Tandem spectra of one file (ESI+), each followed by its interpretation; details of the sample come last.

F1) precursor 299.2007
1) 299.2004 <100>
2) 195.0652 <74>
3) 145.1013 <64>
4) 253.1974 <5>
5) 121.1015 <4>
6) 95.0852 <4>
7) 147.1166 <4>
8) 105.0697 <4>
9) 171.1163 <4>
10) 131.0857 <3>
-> Fragments: 147.1166 C11H15+, 145.1013 C11H13+, 121.1015 C9H13+, 95.0852 C7H11+. Tentative composition C20H27O2+. It comes off at 5.2 min.

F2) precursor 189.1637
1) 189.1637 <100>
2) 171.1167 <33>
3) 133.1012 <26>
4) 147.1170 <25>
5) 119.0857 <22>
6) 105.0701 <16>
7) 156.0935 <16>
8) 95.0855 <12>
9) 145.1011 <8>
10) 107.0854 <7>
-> Ion formula C14H21+; adduct and structure open. It comes off at 5.6 min.

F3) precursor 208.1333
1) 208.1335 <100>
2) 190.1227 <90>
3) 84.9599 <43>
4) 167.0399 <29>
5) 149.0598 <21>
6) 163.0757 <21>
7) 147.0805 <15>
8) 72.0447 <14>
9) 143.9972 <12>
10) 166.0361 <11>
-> Ion formula C12H18NO2+; adduct and structure open. A better scan would help confirm this. It comes off at 2.9 min.

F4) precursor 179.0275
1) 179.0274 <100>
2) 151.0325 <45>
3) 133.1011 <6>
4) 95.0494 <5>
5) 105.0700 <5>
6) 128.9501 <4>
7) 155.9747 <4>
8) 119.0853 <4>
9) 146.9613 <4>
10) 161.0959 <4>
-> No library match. Candidate ion formulas, none certain: C8H7N2OS+, score 0.11. Losses from the precursor: CO to 151.0325. It comes off at 3.8 min.

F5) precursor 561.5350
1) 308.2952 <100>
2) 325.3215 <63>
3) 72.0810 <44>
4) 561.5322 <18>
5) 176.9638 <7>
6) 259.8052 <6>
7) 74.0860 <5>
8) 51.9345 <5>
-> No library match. Candidate ion formulas, none certain: C36H69N2O2+, score 0.85. Assuming C36H69N2O2+: fragments: 325.3215 C20H41N2O+, 308.2952 C20H38NO+, 72.0810 C4H10N+. It comes off at 9.9 min.

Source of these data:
Source given for the study: environmental samples
Instrument: Q Exactive
Sample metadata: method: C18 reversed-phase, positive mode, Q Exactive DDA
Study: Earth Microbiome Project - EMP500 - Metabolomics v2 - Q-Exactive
